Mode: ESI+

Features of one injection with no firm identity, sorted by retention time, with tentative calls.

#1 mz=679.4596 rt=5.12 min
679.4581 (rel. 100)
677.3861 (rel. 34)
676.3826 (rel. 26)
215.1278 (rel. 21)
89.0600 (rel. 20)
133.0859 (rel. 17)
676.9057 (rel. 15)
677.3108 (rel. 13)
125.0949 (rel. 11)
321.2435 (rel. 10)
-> Best ion formula, uncertain: C33H68NaO12+. This ion alone may not settle the call.

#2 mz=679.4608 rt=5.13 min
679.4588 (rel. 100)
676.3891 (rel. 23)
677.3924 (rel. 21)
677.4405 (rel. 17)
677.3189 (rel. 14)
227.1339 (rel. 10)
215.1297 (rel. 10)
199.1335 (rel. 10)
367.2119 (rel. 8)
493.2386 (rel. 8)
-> Best ion formula, uncertain: C33H68NaO12+. This ion alone may not settle the call.

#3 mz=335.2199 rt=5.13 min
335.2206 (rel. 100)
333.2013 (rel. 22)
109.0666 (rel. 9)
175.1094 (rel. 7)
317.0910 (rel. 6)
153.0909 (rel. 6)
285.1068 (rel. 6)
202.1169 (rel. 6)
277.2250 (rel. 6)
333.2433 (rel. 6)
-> Best ion formula, uncertain: C18H32NaO4+. This scan alone may not settle the call.

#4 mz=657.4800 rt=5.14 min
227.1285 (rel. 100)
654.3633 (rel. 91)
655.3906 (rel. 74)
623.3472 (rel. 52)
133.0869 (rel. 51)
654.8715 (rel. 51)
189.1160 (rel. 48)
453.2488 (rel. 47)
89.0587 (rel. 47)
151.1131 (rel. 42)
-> Best ion formula, uncertain: C33H69O12+. This scan alone may not settle the call.

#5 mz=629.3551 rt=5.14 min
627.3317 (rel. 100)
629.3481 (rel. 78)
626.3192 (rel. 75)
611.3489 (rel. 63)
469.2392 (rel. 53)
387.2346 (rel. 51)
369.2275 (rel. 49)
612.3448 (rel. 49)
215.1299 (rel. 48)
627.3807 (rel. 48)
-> No confident formula. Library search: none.

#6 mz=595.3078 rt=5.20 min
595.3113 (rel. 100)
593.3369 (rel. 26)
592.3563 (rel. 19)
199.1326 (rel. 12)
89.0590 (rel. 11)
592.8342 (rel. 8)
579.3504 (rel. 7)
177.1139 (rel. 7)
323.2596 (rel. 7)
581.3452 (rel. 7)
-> No confident formula. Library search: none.

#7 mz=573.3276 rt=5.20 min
227.1288 (rel. 100)
571.3471 (rel. 100)
555.3180 (rel. 83) = C30H43N4O6+ (loss of H2O)
385.2209 (rel. 73)
133.0871 (rel. 56)
570.3390 (rel. 46)
570.8475 (rel. 46)
397.2242 (rel. 34) = C22H29N4O3+
557.3355 (rel. 32)
556.3163 (rel. 31)
-> Best ion formula, uncertain: C30H45N4O7+. This scan alone may not settle the call. Estimated probability 0.74.

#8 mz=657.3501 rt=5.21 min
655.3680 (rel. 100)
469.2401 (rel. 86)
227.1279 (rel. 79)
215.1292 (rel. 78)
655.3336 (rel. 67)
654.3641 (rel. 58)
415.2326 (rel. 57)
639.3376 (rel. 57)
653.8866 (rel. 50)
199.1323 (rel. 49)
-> Neutral losses: H2O to 639.3376. No confident formula. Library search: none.

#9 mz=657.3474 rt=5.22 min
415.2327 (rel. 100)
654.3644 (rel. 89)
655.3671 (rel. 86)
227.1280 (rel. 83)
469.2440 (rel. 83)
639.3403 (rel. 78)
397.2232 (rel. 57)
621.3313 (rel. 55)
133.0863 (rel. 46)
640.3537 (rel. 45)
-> No confident formula. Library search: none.

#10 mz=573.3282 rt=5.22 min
571.3386 (rel. 100)
555.3180 (rel. 68) = C30H43N4O6+ (loss of H2O)
227.1288 (rel. 66)
385.2232 (rel. 56)
399.2383 (rel. 33)
570.3467 (rel. 32)
157.0920 (rel. 32)
383.2039 (rel. 30) = C18H29N3O6+•
553.3395 (rel. 29)
213.1160 (rel. 27)
-> Best ion formula, uncertain: C30H45N4O7+. This scan alone may not settle the call. Estimated probability 0.74.

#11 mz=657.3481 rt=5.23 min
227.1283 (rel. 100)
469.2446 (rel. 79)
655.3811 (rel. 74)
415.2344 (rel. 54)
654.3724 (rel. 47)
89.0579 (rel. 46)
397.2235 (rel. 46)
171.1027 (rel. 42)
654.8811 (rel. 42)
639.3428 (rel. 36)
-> Best ion formula, uncertain: C33H53O13+.

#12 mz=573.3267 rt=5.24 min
227.1299 (rel. 100) = C13H15N4+
571.3537 (rel. 88)
573.3317 (rel. 77) = C30H45N4O7+ precursor
189.1123 (rel. 66) = C9H17O4+
555.3098 (rel. 62)
385.2220 (rel. 58) = C20H33O7+
401.2124 (rel. 49) = C27H29O3+
570.8491 (rel. 44)
553.3320 (rel. 42)
399.2367 (rel. 35)
-> Best ion formula, uncertain: C30H45N4O7+. This scan alone may not settle the call. Estimated probability 0.73.

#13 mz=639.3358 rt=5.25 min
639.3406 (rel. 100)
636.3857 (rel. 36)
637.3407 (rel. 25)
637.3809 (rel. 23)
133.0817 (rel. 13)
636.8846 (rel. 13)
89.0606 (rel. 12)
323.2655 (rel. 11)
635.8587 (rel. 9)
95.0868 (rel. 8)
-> No confident formula. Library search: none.

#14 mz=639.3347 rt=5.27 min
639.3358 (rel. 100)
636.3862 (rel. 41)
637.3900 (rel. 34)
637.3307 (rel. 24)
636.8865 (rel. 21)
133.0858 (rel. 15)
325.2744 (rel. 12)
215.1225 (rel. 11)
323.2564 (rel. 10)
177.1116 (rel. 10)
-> Best ion formula, uncertain: C31H52NaO12+. This scan alone may not settle the call.

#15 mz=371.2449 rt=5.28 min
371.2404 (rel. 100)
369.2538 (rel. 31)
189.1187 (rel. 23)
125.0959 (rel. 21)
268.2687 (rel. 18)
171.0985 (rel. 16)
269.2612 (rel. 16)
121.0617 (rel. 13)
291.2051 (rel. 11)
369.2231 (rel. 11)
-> Fragments with one fitting formula: 125.0959 C8H13O+. No confident formula. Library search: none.

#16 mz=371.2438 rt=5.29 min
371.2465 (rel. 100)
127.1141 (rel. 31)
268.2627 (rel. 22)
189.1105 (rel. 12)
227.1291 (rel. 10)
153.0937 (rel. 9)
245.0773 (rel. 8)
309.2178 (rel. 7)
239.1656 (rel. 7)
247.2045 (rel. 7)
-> No confident formula. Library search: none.

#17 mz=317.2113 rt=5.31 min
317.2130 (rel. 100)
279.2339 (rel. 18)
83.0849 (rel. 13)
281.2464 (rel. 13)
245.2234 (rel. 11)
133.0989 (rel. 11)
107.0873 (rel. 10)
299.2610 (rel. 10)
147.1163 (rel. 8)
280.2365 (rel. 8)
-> Best ion formula, uncertain: C20H29O3+.

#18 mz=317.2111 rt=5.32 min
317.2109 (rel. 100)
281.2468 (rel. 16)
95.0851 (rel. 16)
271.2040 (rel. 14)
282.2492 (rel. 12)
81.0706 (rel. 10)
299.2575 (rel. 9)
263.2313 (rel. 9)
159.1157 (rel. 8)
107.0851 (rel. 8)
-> C20H29O3+; most likely C20H28O3 as [M+H]+. No structure assigned.

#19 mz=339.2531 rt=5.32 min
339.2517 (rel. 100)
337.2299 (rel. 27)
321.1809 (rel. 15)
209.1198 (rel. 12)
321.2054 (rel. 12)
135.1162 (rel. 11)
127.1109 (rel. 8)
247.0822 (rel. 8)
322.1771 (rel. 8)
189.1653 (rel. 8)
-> Best ion formula, uncertain: C20H35O4+.

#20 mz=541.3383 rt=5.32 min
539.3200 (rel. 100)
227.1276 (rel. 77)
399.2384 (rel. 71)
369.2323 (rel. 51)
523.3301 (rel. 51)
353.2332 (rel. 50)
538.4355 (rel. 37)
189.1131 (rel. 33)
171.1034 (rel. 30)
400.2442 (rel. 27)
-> No confident formula. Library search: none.

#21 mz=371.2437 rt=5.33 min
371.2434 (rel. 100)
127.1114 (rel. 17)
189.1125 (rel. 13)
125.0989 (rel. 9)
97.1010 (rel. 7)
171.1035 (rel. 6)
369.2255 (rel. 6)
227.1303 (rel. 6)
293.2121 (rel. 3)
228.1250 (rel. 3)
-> Best ion formula, uncertain: C20H35O6+.

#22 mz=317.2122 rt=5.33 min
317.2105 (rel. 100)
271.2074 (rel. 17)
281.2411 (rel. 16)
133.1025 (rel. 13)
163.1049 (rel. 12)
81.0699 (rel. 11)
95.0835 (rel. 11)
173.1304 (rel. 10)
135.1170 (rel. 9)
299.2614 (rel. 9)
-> The ion is C20H29O3+. This scan alone may not settle the call.

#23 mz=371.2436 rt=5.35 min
371.2433 (rel. 100) = C20H35O6+ precursor
189.1129 (rel. 11) = C9H17O4+
127.1118 (rel. 11) = C8H15O+
125.0955 (rel. 10) = C8H13O+
97.0993 (rel. 9)
227.1266 (rel. 7)
171.1031 (rel. 3)
369.2166 (rel. 3)
83.0853 (rel. 2) = C6H11+
109.1008 (rel. 2) = C8H13+
-> Best ion formula, uncertain: C20H35O6+. This scan alone may not settle the call. Estimated probability 0.81.

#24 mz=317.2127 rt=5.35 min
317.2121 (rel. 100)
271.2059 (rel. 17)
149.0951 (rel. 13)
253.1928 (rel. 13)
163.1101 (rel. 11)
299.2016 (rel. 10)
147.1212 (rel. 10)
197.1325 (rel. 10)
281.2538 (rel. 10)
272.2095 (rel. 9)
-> The ion is C20H29O3+. This scan alone may not settle the call.

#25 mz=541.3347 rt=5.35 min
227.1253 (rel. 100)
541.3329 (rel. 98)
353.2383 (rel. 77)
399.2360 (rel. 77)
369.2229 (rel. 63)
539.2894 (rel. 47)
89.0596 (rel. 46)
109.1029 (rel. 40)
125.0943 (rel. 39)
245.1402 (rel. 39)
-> Best ion formula, uncertain: C27H50NaO9+. The call may need more than this one scan.

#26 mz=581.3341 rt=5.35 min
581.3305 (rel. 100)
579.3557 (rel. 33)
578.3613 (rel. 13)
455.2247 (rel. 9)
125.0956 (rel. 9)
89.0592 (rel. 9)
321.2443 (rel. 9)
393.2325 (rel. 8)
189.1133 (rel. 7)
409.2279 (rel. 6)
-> Best ion formula, uncertain: C26H54NaO10S+. The call may need more than this one scan.

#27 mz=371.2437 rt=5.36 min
371.2432 (rel. 100) = C20H35O6+ precursor
189.1118 (rel. 14) = C9H17O4+
127.1116 (rel. 12) = C8H15O+
125.0952 (rel. 10)
171.1020 (rel. 6) = C9H15O3+
227.1266 (rel. 5)
97.1020 (rel. 3) = C7H13+
293.2115 (rel. 3) = C18H29O3+ (loss of C2H6O3)
107.0917 (rel. 2)
83.0856 (rel. 2) = C6H11+
-> Best ion formula, uncertain: C20H35O6+. This scan alone may not settle the call. Estimated probability 0.81.

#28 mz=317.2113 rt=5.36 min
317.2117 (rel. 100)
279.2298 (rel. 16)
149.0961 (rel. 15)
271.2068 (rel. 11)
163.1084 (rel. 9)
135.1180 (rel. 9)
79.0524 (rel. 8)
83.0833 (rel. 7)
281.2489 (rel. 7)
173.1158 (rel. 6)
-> The ion is C20H29O3+.

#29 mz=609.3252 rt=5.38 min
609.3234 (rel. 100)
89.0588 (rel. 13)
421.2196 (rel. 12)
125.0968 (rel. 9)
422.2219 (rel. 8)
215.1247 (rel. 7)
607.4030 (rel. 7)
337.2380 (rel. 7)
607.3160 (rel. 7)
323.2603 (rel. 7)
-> Best ion formula, uncertain: C30H50NaO11+.

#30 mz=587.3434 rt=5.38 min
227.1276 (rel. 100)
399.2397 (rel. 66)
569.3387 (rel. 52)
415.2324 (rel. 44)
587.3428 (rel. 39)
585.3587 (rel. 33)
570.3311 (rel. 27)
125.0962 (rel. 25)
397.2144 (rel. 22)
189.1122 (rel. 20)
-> Best ion formula, uncertain: C30H51O11+. This scan alone may not settle the call.
